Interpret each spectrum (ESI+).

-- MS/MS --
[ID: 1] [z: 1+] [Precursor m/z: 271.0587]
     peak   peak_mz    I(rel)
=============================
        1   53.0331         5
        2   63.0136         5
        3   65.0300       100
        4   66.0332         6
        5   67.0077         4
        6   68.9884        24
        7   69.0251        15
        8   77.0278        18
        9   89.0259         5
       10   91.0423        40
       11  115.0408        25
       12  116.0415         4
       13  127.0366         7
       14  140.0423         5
Composition C15H11O5+; not identified further. This scan alone may not settle the call. Some main peaks are unassigned, so the spectrum may be mixed. tR 1.2 min.

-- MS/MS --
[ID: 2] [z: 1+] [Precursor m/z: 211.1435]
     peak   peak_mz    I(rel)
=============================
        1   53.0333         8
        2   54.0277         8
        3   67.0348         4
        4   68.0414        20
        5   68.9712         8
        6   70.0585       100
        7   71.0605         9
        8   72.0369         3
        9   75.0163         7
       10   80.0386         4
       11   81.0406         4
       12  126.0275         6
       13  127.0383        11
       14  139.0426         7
Composition C11H19N2O2+; not identified further. This scan alone may not settle the call. Some main peaks are unassigned, so the spectrum may be mixed. tR 1.3 min.

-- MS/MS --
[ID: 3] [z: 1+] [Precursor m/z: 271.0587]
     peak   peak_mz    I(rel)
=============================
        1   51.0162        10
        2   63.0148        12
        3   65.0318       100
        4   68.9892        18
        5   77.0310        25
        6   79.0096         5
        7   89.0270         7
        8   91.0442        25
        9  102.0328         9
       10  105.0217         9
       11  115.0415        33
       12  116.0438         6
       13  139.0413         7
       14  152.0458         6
Ion formula probably C15H11O5+. This scan alone may not settle the call. Some main peaks are unassigned, so the spectrum may be mixed. tR 1.3 min.

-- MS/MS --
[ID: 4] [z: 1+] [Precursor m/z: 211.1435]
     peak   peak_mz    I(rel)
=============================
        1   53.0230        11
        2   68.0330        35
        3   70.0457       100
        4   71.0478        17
Ion formula probably C11H19N2O2+. Some main peaks are unassigned, so the spectrum may be mixed. tR 1.3 min.

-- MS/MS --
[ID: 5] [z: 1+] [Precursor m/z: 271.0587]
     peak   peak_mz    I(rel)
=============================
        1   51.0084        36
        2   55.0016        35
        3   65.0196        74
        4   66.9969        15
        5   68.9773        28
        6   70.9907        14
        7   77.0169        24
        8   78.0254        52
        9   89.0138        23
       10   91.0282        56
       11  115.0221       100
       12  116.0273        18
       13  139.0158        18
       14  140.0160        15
Ion formula probably C15H11O5+. This scan alone may not settle the call. Some main peaks are unassigned, so the spectrum may be mixed. tR 1.3 min.

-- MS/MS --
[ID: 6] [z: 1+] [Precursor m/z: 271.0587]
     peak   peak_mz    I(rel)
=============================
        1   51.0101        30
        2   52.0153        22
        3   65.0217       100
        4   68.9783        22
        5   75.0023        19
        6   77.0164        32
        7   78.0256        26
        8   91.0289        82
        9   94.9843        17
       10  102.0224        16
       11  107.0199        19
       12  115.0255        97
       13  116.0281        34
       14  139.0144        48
Ion formula probably C15H11O5+. This scan alone may not settle the call. Some main peaks are unassigned, so the spectrum may be mixed. tR 1.3 min.

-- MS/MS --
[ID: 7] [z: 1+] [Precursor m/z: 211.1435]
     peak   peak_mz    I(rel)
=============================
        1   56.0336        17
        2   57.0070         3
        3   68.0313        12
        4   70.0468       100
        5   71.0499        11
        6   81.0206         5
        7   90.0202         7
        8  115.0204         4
Ion formula probably C11H19N2O2+. Some main peaks are unassigned, so the spectrum may be mixed. tR 1.3 min.

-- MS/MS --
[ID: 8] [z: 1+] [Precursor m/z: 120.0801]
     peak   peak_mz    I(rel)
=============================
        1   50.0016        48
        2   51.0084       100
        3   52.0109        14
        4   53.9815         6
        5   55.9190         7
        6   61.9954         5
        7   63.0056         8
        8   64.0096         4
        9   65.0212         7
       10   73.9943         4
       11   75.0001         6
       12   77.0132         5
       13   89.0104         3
Composition C8H10N+; not identified further. This scan alone may not settle the call. Some main peaks are unassigned, so the spectrum may be mixed. tR 1.3 min.

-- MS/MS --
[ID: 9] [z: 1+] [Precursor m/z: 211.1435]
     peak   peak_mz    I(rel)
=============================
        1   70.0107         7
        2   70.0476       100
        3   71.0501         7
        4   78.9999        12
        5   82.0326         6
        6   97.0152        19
Ion formula probably C11H19N2O2+. This scan alone may not settle the call. Some main peaks are unassigned, so the spectrum may be mixed. tR 1.3 min.

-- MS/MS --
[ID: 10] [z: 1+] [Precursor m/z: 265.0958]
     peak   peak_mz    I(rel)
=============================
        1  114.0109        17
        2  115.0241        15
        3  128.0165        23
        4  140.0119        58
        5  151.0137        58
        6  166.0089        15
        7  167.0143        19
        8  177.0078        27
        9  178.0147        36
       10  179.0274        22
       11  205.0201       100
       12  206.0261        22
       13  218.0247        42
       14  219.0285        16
Ion formula probably C16H13N2O2+. This scan alone may not settle the call. Some main peaks are unassigned, so the spectrum may be mixed. tR 1.3 min.

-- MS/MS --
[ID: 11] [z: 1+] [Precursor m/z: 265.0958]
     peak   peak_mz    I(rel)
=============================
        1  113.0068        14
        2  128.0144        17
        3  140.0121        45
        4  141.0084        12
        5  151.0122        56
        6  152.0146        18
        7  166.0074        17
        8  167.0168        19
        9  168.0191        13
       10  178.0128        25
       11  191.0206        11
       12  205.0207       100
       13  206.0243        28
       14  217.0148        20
Ion formula probably C16H13N2O2+. This scan alone may not settle the call. Some main peaks are unassigned, so the spectrum may be mixed. tR 1.3 min.

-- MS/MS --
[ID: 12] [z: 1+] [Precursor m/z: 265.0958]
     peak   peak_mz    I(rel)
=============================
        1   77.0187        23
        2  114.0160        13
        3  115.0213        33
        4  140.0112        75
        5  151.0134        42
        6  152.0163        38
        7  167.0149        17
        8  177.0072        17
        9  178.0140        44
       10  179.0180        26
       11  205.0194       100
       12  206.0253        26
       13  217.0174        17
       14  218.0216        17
Ion formula probably C16H13N2O2+. This scan alone may not settle the call. Some main peaks are unassigned, so the spectrum may be mixed. tR 1.3 min.

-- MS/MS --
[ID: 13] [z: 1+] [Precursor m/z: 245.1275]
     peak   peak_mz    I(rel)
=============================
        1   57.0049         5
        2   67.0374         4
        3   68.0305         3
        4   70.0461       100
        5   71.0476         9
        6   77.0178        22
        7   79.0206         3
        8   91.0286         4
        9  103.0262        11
Ion formula probably C14H17N2O2+. This scan alone may not settle the call. Some main peaks are unassigned, so the spectrum may be mixed. tR 1.3 min.

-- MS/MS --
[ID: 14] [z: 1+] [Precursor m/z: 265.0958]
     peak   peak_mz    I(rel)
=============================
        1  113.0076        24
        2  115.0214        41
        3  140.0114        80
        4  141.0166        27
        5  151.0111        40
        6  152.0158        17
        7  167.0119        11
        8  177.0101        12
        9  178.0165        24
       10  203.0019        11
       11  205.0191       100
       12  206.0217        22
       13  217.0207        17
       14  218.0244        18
Ion formula probably C16H13N2O2+. This scan alone may not settle the call. Some main peaks are unassigned, so the spectrum may be mixed. tR 1.3 min.

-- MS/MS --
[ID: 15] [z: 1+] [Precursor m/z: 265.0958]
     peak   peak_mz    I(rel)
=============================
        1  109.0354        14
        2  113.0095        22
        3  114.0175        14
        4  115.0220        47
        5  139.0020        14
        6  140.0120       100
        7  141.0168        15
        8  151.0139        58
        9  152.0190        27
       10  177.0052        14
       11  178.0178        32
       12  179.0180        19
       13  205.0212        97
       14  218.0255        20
Ion formula probably C16H13N2O2+. This scan alone may not settle the call. Some main peaks are unassigned, so the spectrum may be mixed. tR 1.3 min.

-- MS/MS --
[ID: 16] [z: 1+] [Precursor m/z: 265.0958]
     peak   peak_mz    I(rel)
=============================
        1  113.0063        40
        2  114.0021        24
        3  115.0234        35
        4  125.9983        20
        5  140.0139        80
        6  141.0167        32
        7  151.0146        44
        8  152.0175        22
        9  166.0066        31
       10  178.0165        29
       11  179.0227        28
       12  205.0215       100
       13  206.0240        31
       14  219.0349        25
Ion formula probably C16H13N2O2+. This scan alone may not settle the call. Some main peaks are unassigned, so the spectrum may be mixed. tR 1.4 min.

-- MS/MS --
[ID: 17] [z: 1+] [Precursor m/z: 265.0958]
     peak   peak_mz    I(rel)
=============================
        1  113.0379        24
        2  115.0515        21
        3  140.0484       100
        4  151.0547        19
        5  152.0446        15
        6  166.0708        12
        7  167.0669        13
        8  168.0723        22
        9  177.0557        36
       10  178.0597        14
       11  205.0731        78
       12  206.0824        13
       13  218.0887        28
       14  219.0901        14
Ion formula probably C16H13N2O2+. Confidence 0.68. tR 1.4 min.
Chance of each structure for C16H12N2O2 [M+H]+: Perlolyrine, OCc1ccc(-c2nccc3c2[nH]c2ccccc23)o1 (47%) | not listed (53%)
Peak assignments: 113.0379 C9H5+ | 115.0515 C4H7N2O2+ | 140.0484 C10H6N+ | 151.0547 C12H7+

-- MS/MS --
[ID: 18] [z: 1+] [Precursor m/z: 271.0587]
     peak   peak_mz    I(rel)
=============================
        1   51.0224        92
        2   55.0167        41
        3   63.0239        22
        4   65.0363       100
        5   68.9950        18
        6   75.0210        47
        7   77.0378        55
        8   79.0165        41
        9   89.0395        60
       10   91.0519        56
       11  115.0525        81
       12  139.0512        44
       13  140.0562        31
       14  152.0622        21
Composition C15H11O5+; not identified further. This scan alone may not settle the call. tR 1.4 min.

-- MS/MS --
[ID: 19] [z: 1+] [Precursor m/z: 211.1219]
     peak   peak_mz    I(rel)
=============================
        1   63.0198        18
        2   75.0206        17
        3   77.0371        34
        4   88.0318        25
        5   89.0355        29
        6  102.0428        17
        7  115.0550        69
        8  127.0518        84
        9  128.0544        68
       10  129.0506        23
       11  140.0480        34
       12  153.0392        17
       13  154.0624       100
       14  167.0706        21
Ion formula probably C14H15N2+. This scan alone may not settle the call. Some main peaks are unassigned, so the spectrum may be mixed. tR 1.4 min.

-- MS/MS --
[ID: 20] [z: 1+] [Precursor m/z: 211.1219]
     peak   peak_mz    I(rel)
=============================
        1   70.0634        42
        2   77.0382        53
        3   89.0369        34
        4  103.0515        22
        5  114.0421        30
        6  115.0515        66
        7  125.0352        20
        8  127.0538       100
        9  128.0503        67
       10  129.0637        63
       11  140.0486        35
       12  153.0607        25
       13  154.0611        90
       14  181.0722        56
Ion formula probably C14H15N2+. This scan alone may not settle the call. Some main peaks are unassigned, so the spectrum may be mixed. tR 1.4 min.

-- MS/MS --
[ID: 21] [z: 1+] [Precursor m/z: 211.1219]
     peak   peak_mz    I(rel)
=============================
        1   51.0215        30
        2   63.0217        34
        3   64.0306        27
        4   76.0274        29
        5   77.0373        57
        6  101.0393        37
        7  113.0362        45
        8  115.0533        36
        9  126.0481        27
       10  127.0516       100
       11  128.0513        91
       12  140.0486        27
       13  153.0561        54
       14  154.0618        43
Ion formula probably C14H15N2+. This scan alone may not settle the call. Some main peaks are unassigned, so the spectrum may be mixed. tR 1.4 min.

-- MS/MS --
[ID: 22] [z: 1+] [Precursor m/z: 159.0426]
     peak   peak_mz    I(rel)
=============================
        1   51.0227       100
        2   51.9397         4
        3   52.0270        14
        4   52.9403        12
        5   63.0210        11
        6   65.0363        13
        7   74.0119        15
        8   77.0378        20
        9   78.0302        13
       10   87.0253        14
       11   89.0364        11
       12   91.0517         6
Composition C10H7O2+; not identified further. This scan alone may not settle the call. Confidence 0.96. tR 1.4 min.
Peak assignments: 51.0227 C4H3+ | 77.0378 C6H5+ loss of C4H2O2

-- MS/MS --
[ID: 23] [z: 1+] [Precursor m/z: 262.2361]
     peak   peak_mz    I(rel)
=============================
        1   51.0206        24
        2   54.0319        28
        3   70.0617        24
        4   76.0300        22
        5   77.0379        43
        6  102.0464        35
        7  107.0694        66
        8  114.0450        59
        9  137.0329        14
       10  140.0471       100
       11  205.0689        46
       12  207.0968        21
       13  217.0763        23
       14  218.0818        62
Composition C14H32NO3+; not identified further. This scan alone may not settle the call. tR 1.5 min.

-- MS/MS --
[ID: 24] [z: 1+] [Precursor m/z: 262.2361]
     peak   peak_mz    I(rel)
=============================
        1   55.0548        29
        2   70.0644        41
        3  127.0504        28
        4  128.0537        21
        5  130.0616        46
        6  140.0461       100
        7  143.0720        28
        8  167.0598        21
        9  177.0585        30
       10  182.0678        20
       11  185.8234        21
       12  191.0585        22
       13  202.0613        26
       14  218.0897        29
Composition C14H32NO3+; not identified further. This scan alone may not settle the call. Some main peaks are unassigned, so the spectrum may be mixed. tR 1.5 min.

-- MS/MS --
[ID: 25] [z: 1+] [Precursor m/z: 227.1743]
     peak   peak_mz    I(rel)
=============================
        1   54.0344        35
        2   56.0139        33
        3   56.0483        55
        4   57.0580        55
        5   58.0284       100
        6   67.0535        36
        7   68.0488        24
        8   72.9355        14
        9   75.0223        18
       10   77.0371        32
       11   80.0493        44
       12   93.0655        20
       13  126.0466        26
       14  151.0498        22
Ion formula probably C12H23N2O2+. This scan alone may not settle the call. Confidence 0.68. tR 1.5 min.
Chance of each structure for C12H22N2O2 [M+H]+: 1-N,2-N-bis(prop-2-enoxy)cyclohexane-1,2-diamine, C=CCONC1CCCCC1NOCC=C (10%) | CC(=NOCC(O)CNC(C)(C)C)C1C=C1 (in silico) (8%) | not listed (82%)
Peak assignments: 54.0344 C3H4N+ | 56.0139 C2H2NO+ | 56.0483 C3H6N+ | 58.0284 C2H4NO+ | 67.0535 C5H7+ | 68.0488 C4H6N+ | 77.0371 C6H5+ | 80.0493 C5H6N+ | 93.0655 C2H9N2O2+

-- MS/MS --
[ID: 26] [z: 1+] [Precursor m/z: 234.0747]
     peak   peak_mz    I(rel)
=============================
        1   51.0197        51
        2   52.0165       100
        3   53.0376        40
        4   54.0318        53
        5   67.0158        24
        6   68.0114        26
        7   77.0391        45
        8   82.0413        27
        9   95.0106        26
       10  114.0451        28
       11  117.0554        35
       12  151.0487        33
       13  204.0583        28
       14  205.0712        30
Ion formula probably C12H12NO4+. This spectrum alone may not be enough to confirm it. Confidence 0.56. tR 1.5 min.
Peak assignments: 52.0165 C3H2N+ | 53.0376 C4H5+ | 68.0114 C3H2NO+ | 77.0391 C6H5+

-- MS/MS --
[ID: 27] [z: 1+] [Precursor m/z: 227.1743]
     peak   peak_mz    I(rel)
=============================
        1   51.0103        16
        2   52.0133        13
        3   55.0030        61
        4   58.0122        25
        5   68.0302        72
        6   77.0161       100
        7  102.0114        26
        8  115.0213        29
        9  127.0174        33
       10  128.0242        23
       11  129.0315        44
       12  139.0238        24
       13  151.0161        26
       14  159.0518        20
Ion formula probably C12H23N2O2+. This scan alone may not settle the call. Some main peaks are unassigned, so the spectrum may be mixed. tR 1.5 min.

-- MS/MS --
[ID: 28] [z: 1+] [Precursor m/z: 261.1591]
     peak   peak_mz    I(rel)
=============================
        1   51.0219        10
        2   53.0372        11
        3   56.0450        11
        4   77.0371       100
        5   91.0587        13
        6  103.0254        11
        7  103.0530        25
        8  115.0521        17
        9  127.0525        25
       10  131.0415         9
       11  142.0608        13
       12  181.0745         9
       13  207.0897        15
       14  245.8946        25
Ion C15H21N2O2+, likely [M+H]+ of C15H20N2O2; structure open. This scan alone may not settle the call. Confidence 0.74. tR 1.6 min.
Peak assignments: 51.0219 C4H3+ | 53.0372 C4H5+ | 77.0371 C6H5+ | 103.0530 C8H7+ | 127.0525 C10H7+ | 181.0745 C12H9N2+ loss of C3H12O2

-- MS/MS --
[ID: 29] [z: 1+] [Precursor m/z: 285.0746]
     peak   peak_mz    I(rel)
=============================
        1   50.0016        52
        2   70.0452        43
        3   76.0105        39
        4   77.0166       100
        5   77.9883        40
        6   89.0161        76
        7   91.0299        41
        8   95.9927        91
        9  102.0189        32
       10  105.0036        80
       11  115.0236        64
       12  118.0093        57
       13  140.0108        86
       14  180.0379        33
Composition C16H13O5+; not identified further. This scan alone may not settle the call. Some main peaks are unassigned, so the spectrum may be mixed. tR 1.6 min.

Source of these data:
Sample origin: Antarctic bacteria
Acquired on: Agilent QTOF
Treatment: lipopolysaccharide (LPS)
Medium: IMA
Data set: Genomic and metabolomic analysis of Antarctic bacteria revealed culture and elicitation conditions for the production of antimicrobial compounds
Tags: Metabolome, Antarctic, Bacteria
